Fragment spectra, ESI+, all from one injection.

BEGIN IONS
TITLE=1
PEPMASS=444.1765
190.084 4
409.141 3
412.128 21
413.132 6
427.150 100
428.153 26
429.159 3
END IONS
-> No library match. Formula candidates: C23H30N3O2S2+ 0.22. Precursor loses NH3 to 427.150. Retention time: 3.2 min.

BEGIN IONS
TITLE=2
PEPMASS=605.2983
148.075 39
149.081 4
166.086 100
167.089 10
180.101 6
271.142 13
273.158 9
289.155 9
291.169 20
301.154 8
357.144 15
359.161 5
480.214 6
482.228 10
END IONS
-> C33H41N4O7+; most likely C33H40N4O7 as [M+H]+. No structure assigned. Class: Tetrapyrroles and derivatives. Confidence 0.86. Retention time: 4.7 min.

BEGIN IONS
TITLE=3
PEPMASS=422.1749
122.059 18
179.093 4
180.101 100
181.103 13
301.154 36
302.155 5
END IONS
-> Ion formula probably C20H28N3O5S+. Confidence 0.62. Retention time: 3.5 min.

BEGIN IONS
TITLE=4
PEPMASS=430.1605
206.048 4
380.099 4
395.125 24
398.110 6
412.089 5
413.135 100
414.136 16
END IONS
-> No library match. Formula candidates: C21H24N3O7+ 0.82. Retention time: 3.1 min.

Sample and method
Source: Homo sapiens
Acquired on: impact
Study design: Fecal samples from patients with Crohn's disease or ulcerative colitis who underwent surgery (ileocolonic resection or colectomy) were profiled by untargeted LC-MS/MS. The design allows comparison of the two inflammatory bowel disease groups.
This injection: clinical group: Crohn's disease; treatment: surgery (ileocolonic resection or colectomy); material: feces
Study: SEED Grants - IBD Fecal
Accession: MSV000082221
